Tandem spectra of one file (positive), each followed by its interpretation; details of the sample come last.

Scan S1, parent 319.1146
Vs, > 50 % | 259.131; 319.114 [precursor]
M, 5–20 % | 139.073 [C6H12NaO2+]; 261.146; 273.148; 301.179
W, ≤ 5 % | 107.085 [C8H11+]; 135.080 [C9H11O+]; 149.096 [C10H13O+]; 157.100 [C12H13+]; 161.096 [C11H13O+]; 255.138; 273.183; 278.177
Call: Tentative composition C15H20NaO6+. This scan alone may not settle the call. (p = 0.81). It comes off at 12.3 min.

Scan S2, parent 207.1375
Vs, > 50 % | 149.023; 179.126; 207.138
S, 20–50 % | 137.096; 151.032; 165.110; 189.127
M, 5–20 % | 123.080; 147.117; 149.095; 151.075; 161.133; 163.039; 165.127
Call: Tentative composition C13H19O2+. It comes off at 9.7 min.

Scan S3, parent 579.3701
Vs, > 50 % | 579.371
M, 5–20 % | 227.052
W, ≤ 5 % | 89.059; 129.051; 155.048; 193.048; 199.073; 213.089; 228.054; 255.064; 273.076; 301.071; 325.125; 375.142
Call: Composition C27H56NaO11+; not identified further. This ion alone may not settle the call. It comes off at 12.0 min.

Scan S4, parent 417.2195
Vs, > 50 % | 214.105 [C8H17NNaO4+]
S, 20–50 % | 226.105 [C9H17NNaO4+]; 417.219 [precursor]
M, 5–20 % | 171.099 [C7H16NaO3+]; 243.131 [C9H20N2NaO4+]; 287.121 [C10H20N2NaO6+]; 345.188 [C15H30NaO7+ (C2H4N2O lost)]
W, ≤ 5 % | 153.088; 249.099; 269.110; 301.134
Call: Tentative composition C17H34N2NaO8+. (p = 0.61). It comes off at 10.5 min.

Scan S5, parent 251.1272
Vs, > 50 % | 193.086 [C11H13O3+ (C3H6O lost)]; 209.117 [C12H17O3+ (C2H2O lost)]; 251.126 [precursor]
S, 20–50 % | 125.023 [C6H5O3+]; 153.070 [C12H9+ (C2H10O4 lost)]; 167.070 [C9H11O3+ (C5H8O lost)]; 233.036
M, 5–20 % | 83.085 [C6H11+]; 95.049 [C6H7O+]; 107.085 [C8H11+]; 149.096 [C10H13O+]; 151.075 [C9H11O2+]; 181.121 [C11H17O2+ (C3H2O2 lost)]; 193.050 [C10H9O4+ (C4H10 lost)]
Call: Likely formula C14H18O4 ([M+H]+, ion C14H19O4+). (p = 0.84). It comes off at 10.6 min.

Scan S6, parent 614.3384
Vs, > 50 % | 198.112 [C10H16NO3+]; 226.107 [C11H16NO4+]
S, 20–50 % | 86.096 [C5H12N+]; 283.129 [C13H19N2O5+]; 352.150 [C16H22N3O6+]
M, 5–20 % | 117.066 [C4H9N2O2+]; 145.061 [C5H9N2O3+]; 173.128 [C8H17N2O2+]; 212.139 [C10H18N3O2+]; 245.186 [C12H25N2O3+]; 342.165 [C15H24N3O6+]
W, ≤ 5 % | 99.055; 240.134 [C11H18N3O3+]; 324.155
Call: Tentative composition C28H48N5O10+. (p = 0.69). It comes off at 10.5 min.

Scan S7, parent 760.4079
Vs, > 50 % | 243.097 [C10H15N2O5+]; 312.119 [C13H18N3O6+]
S, 20–50 % | 86.096 [C5H12N+]; 158.081 [C7H12NO3+]; 186.076 [C8H12NO4+]; 302.134 [C12H20N3O6+]; 330.129 [C13H20N3O7+]
M, 5–20 % | 142.086 [C7H12NO2+]; 201.123 [C9H17N2O3+]; 205.118 [C8H17N2O4+]; 212.139 [C10H18N3O2+]; 268.128 [C12H18N3O4+]; 284.124 [C12H18N3O5+]; 425.201
Call: Tentative composition C33H58N7O13+. (p = 0.77). It comes off at 10.4 min.

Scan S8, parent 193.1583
Vs, > 50 % | 193.158 [precursor]
S, 20–50 % | 137.096 [C9H13O+ (C4H8 lost)]; 149.023; 175.148 [C13H19+ (H2O lost)]
M, 5–20 % | 107.085 [C8H11+ (C5H10O lost)]; 119.085 [C9H11+ (C4H10O lost)]; 123.080 [C8H11O+ (C5H10 lost)]; 133.101 [C10H13+ (C3H8O lost)]; 135.117 [C10H15+ (C3H6O lost)]; 151.075; 151.112 [C10H15O+ (C3H6 lost)]
W, ≤ 5 % | 121.101 [C9H13+ (C4H8O lost)]; 147.117 [C11H15+ (C2H6O lost)]; 175.111
Call: Likely formula C13H20O ([M+H]+, ion C13H21O+). (p = 0.78). It comes off at 10.5 min.
Possible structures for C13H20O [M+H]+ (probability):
25% beta-ionone, CC(=O)C=CC1=C(C)CCCC1(C)C
75% not listed

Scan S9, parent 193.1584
Vs, > 50 % | 193.158 [precursor]
S, 20–50 % | 137.096 [C9H13O+ (C4H8 lost)]; 175.148 [C13H19+ (H2O lost)]
M, 5–20 % | 107.085 [C8H11+ (C5H10O lost)]; 119.085 [C9H11+ (C4H10O lost)]; 121.101 [C9H13+ (C4H8O lost)]; 123.080 [C8H11O+ (C5H10 lost)]; 133.101 [C10H13+ (C3H8O lost)]; 135.117 [C10H15+ (C3H6O lost)]; 149.023; 151.112 [C10H15O+ (C3H6 lost)]
W, ≤ 5 % | 109.101 [C8H13+ (C5H8O lost)]; 147.117 [C11H15+ (C2H6O lost)]; 151.032
Call: Likely formula C13H20O ([M+H]+, ion C13H21O+). (p = 0.80). It comes off at 9.3 min.
Possible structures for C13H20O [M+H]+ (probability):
26% beta-ionone, CC(=O)C=CC1=C(C)CCCC1(C)C
74% not listed

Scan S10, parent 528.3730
Vs, > 50 % | 117.054 [C5H9O3+]
S, 20–50 % | 59.049 [C3H7O+]
W, ≤ 5 % | 77.023; 77.059 [C3H9O2+]; 89.059; 117.091; 135.065 [C5H11O4+]; 157.085; 175.095; 187.240
Call: Likely formula C25H50O10 ([M+NH4]+, ion C25H54NO10+). (p = 0.89). It comes off at 12.1 min.

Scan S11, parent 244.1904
Vs, > 50 % | 146.117 [C7H16NO2+ (C6H10O lost)]
S, 20–50 % | 56.049 [C3H6N+]; 59.049 [C3H7O+]; 128.107 [C7H14NO+]; 140.107 [C8H14NO+]
M, 5–20 % | 58.065 [C3H8N+]; 72.080 [C4H10N+]; 83.049 [C5H7O+]; 88.075 [C4H10NO+]; 98.060 [C5H8NO+]; 116.070 [C5H10NO2+]; 154.122 [C9H16NO+ (C4H10O2 lost)]; 170.117 [C9H16NO2+ (C4H10O lost)]
W, ≤ 5 % | 70.065
Call: [M+H]+ of C13H25NO3; best candidate, uncertain: CC(C)(O)CON1C(C)(C)CC(=O)CC1(C)C. (p = 0.63). It comes off at 9.9 min.
Possible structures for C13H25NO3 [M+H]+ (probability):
63% CC(C)(O)CON1C(C)(C)CC(=O)CC1(C)C
7% CC(C)(O)CON1CCC(=O)C(C)(C)C1(C)C
30% not listed

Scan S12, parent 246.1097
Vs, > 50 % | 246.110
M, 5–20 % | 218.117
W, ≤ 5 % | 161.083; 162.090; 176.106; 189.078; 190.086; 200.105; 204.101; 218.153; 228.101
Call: Composition C12H17NNaO3+; not identified further. This ion alone may not settle the call. It comes off at 9.5 min.

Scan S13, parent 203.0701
Vs, > 50 % | 203.069 [precursor]
S, 20–50 % | 185.059 [C12H9O2+ (H2O lost)]
W, ≤ 5 % | 119.085; 129.069; 133.100; 147.080 [C10H11O+ (C2O2 lost)]; 157.064 [C11H9O+ (CH2O2 lost)]; 157.101; 161.059; 161.096; 174.090; 175.075 [C11H11O2+ (CO lost)]; 175.111; 185.095
Call: Likely formula C12H10O3 ([M+H]+, ion C12H11O3+). (p = 0.76). It comes off at 10.3 min.

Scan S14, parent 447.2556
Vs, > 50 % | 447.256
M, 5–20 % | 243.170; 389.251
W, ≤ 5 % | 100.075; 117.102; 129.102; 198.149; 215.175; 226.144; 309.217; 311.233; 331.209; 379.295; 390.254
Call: Likely formula C20H40O9 ([M+Na]+, ion C20H40NaO9+). It comes off at 10.6 min.

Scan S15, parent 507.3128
Vs, > 50 % | 489.303 [C23H46NaO9+ (H2O lost)]; 507.313 [precursor]
M, 5–20 % | 317.026; 421.110
W, ≤ 5 % | 149.022; 177.126; 258.740; 335.035; 387.162; 391.135; 447.293; 449.177; 485.471
Call: Tentative composition C23H48NaO10+. This ion alone may not settle the call. (p = 0.64). It comes off at 11.5 min.

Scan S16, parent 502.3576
Vs, > 50 % | 101.059 [C5H9O2+]
M, 5–20 % | 59.049 [C3H7O+]; 73.065 [C4H9O+]; 83.049 [C5H7O+]; 141.091 [C8H13O2+]; 159.101 [C8H15O3+]
W, ≤ 5 % | 55.054; 57.033; 71.049; 99.080; 115.075; 117.054; 117.091 [C6H13O2+]; 217.142
Call: Tentative composition C23H52NO10+. (p = 0.72). It comes off at 11.1 min.

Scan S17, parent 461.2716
Vs, > 50 % | 389.251 [C18H38NaO7+ (C3H4O2 lost)]; 461.272 [precursor]
M, 5–20 % | 390.254
W, ≤ 5 % | 331.209; 391.256
Call: Likely formula C21H42O9 ([M+Na]+, ion C21H42NaO9+). (p = 0.78). It comes off at 11.6 min.
Possible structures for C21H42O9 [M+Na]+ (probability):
24% CC(O)COC(C)COC(C)COC(C)COC(C)COC(C)COCCC(=O)O
11% CC(O)COC(C)COC(C)COC(C)COC(C)COC(C)COC(C)C(=O)O (in silico)
65% not listed

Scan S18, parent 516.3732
Vs, > 50 % | 75.044 [C3H7O2+]; 133.086 [C6H13O3+]
S, 20–50 % | 57.033 [C3H5O+]; 59.049 [C3H7O+]; 115.075 [C6H11O2+]
M, 5–20 % | 73.028 [C3H5O2+]; 91.039 [C3H7O3+]; 97.064 [C6H9O+]; 99.080 [C6H11O+]; 113.060 [C6H9O2+]; 117.091 [C6H13O2+]; 173.117 [C9H17O3+]; 191.127 [C9H19O4+]; 401.179
Call: Likely formula C24H50O10 ([M+NH4]+, ion C24H54NO10+). (p = 0.86). It comes off at 10.9 min.

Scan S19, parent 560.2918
Vs, > 50 % | 86.096 [C5H12N+]
S, 20–50 % | 103.039 [C4H7O3+]; 117.054 [C5H9O3+]; 298.103 [C12H16N3O6+]
M, 5–20 % | 50.041; 60.044 [C2H6NO+]; 89.059 [C4H9O2+]; 167.068; 173.127; 236.102 [C11H14N3O3+]; 288.116; 321.188; 429.182; 560.294 [precursor]
Call: Tentative composition C24H42N5O10+. This spectrum alone may not be enough to confirm it. (p = 0.65). It comes off at 10.3 min.

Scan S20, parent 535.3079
Vs, > 50 % | 535.308 [precursor]
M, 5–20 % | 447.292 [C21H44NaO8+ (C3H4O3 lost)]; 473.308 [C23H46NaO8+ (CH2O3 lost)]; 489.303 [C23H46NaO9+ (CH2O2 lost)]
W, ≤ 5 % | 273.166 [C12H26NaO5+]; 331.211 [C17H31O6+]; 343.170; 389.251 [C18H38NaO7+]; 401.213 [C18H34NaO8+]; 459.254; 463.288 [C21H44NaO9+ (C3H4O2 lost)]; 477.301 [C22H46NaO9+ (C2H2O2 lost)]; 516.363; 517.297 [C24H46NaO10+ (H2O lost)]
Call: Tentative composition C24H48NaO11+. (p = 0.68). It comes off at 11.2 min.

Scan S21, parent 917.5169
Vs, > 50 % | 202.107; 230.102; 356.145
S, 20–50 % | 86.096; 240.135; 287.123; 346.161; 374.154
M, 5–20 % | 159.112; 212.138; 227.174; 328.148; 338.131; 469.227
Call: Low-mass fragments fit 159.112 C7H15N2O2+, 86.096 C5H12N+. It comes off at 12.3 min.

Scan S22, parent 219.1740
Vs, > 50 % | 219.174 [precursor]
M, 5–20 % | 119.085 [C9H11+]; 203.143 [C14H19O+ (CH4 lost)]
W, ≤ 5 % | 133.101 [C10H13+ (C5H10O lost)]; 204.146
Call: Likely formula C15H22O ([M+H]+, ion C15H23O+). (p = 0.75). It comes off at 9.7 min.

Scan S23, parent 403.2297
Vs, > 50 % | 331.209 [C15H32NaO6+ (C3H4O2 lost)]; 403.230 [precursor]
M, 5–20 % | 332.212
W, ≤ 5 % | 273.167
Call: Likely formula C18H36O8 ([M+Na]+, ion C18H36NaO8+). (p = 0.85). It comes off at 10.3 min.
Possible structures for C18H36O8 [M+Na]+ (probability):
30% CC(O)COC(C)COC(C)COC(C)COC(C)COCCC(=O)O
12% CCC(C)COCCOCCOCCOCCOCCOCCC(=O)O
3% CC(O)COC(C)COC(C)COC(C)COC(C)COC(C)C(=O)O (in silico)
55% not listed

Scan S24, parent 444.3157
Vs, > 50 % | 101.059 [C5H9O2+]
S, 20–50 % | 117.054 [C5H9O3+]; 159.101 [C8H15O3+]
M, 5–20 % | 59.049 [C3H7O+]; 83.049 [C5H7O+]; 89.059 [C4H9O2+]; 103.038 [C4H7O3+]; 115.075 [C6H11O2+]; 117.091 [C6H13O2+]; 217.143 [C11H21O4+]
W, ≤ 5 % | 73.064; 87.044 [C4H7O2+]; 133.085 [C6H13O3+]; 141.091 [C8H13O2+]
Call: Likely formula C20H42O9 ([M+NH4]+, ion C20H46NO9+). (p = 0.83). It comes off at 9.7 min.

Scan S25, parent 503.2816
Vs, > 50 % | 503.281 [precursor]
S, 20–50 % | 445.277 [C21H42NaO8+ (C2H2O2 lost)]
W, ≤ 5 % | 155.031 [C5H8NaO4+]; 213.073 [C8H14NaO5+]; 230.075; 271.152; 313.163; 329.191; 371.204 [C17H32NaO7+]; 387.235 [C18H36NaO7+]; 429.245 [C20H38NaO8+ (C3H6O2 lost)]; 446.280
Call: Tentative composition C23H44NaO10+. (p = 0.69). It comes off at 12.4 min.

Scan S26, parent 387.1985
Vs, > 50 % | 387.198 [precursor]
M, 5–20 % | 329.193 [C15H30NaO6+ (C2H2O2 lost)]
W, ≤ 5 % | 155.031; 213.072; 230.076; 271.151 [C12H24NaO5+]; 301.126 [C12H22NaO7+ (C5H10O lost)]; 313.162
Call: Tentative composition C17H32NaO8+. (p = 0.50). It comes off at 9.4 min.

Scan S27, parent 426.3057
Vs, > 50 % | 131.070 [C6H11O3+]
S, 20–50 % | 59.049 [C3H7O+]
M, 5–20 % | 101.059 [C5H9O2+]; 103.075 [C5H11O2+]
W, ≤ 5 % | 83.049; 89.102; 100.897; 117.090 [C6H13O2+]; 136.087; 154.123; 252.966; 292.149; 307.187; 343.238
Call: Tentative composition C20H44NO8+. (p = 0.67). It comes off at 10.3 min.

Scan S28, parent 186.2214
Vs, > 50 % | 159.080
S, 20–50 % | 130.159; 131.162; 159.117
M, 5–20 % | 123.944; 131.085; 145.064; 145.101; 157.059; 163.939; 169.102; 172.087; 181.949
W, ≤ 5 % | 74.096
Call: Composition C12H28N+; not identified further. Some main peaks are unassigned, so the spectrum may be mixed. It comes off at 12.1 min.

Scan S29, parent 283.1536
Vs, > 50 % | 125.096 [C8H13O+]
S, 20–50 % | 107.085 [C8H11+]; 141.055 [C7H9O3+]; 145.101 [C11H13+]; 149.059 [C9H9O2+]; 181.122 [C11H17O2+]; 223.132 [C13H19O3+ (C2H4O2 lost)]
M, 5–20 % | 83.085 [C6H11+]; 85.028 [C4H5O2+]; 121.101 [C9H13+]; 139.075 [C8H11O2+]; 163.112 [C11H15O+]; 187.111 [C13H15O+ (C2H8O4 lost)]; 205.122 [C13H17O2+ (C2H6O3 lost)]
Call: Likely formula C15H22O5 ([M+H]+, ion C15H23O5+). (p = 0.87). It comes off at 12.4 min.

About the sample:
Source given for the study: environmental samples
Mass spectrometer: Q Exactive
Preparation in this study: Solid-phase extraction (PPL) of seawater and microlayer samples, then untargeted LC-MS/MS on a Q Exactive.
Run details: material: filter; extract: solid-phase extraction (PPL); setting: seaspray mesocosm
Study: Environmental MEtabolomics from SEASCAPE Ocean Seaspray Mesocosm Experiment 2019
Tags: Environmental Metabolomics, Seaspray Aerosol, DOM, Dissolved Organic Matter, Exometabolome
